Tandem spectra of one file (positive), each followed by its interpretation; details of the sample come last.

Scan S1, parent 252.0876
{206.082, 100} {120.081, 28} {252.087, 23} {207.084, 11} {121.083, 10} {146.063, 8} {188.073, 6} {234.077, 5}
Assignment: [M+H]+ of C12H13NO5; best candidate, uncertain: n-carboxyacetyl-d-phenylalanine, O=C(O)CC(=O)NC(Cc1ccccc1)C(=O)O. Class: Carboxylic acids and derivatives. A better scan would help confirm this. Retention time: 2.1 min.
Fragment ions: 120.081 C8H10N+; 206.082 C11H12NO3+ (CH2O2 lost); 234.077 C12H12NO4+ (H2O lost); 252.087 C12H14NO5+ (precursor)
Ranked candidates for C12H13NO5 [M+H]+: n-carboxyacetyl-d-phenylalanine, O=C(O)CC(=O)NC(Cc1ccccc1)C(=O)O (51%); none of these (49%)

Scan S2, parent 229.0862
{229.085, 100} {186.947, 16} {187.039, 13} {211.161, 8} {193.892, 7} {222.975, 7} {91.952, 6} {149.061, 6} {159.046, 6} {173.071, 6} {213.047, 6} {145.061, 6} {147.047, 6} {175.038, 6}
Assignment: Ion formula C14H13O3+; adduct and structure open. A better scan would help confirm this. Retention time: 2.2 min.

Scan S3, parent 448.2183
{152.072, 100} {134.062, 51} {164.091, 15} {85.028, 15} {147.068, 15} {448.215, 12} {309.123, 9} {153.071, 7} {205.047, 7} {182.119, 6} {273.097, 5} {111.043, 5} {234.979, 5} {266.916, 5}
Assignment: Ion formula C20H34NO10+; adduct and structure open. A better scan would help confirm this. Retention time: 2.2 min.

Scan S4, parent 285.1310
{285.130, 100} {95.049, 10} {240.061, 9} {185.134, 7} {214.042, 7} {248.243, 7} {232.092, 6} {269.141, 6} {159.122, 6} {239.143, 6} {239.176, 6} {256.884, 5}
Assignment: Ion formula probably C14H21O6+. Another ion of the same compound would help confirm this. Retention time: 2.3 min.

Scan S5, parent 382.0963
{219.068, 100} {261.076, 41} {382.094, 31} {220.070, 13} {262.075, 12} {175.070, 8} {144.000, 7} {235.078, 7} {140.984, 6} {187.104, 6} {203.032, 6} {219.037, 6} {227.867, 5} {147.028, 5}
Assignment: C17H20NO7S+; most likely C17H19NO7S as [M+H]+. No structure assigned. Retention time: 2.0 min.
Fragment ions: 140.984 C2H5O5S+; 147.028 C5H7O5+; 203.032 C11H7O4+; 219.068 C9H15O4S+; 235.078 C13H15O2S+; 262.075 C10H16NO5S+; 382.094 C17H20NO7S+ (precursor)

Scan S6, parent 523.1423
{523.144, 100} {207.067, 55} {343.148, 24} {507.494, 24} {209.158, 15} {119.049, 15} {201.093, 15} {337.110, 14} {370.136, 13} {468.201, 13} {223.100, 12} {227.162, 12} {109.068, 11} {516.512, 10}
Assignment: Ion formula C22H28NaO13+; adduct and structure open. A better scan would help confirm this. Retention time: 2.1 min.

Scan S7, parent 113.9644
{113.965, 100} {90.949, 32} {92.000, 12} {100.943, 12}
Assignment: Likely inorganic or metal-containing ion. Retention time: 2.3 min.

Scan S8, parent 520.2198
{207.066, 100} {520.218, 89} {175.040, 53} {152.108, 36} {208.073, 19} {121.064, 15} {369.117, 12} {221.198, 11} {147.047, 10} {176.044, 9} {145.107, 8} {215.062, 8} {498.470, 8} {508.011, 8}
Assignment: Ion formula C26H34NO10+; adduct and structure open. Class: Cinnamic acids and derivatives. A better scan would help confirm this. Retention time: 2.3 min.
Fragment ions: 121.064 C8H9O+; 175.040 C10H7O3+; 207.066 C11H11O4+; 369.117 C17H21O9+; 520.218 C26H34NO10+ (precursor)

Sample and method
Organism: Citrus sinensis
Instrument: maXis 4G
Preparation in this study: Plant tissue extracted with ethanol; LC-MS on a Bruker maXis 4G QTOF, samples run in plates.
Health: Sick
Material: Roots
Genotype: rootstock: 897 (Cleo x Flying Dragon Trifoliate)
Strain: Ruby Red
Hlb disease rating: 4
Data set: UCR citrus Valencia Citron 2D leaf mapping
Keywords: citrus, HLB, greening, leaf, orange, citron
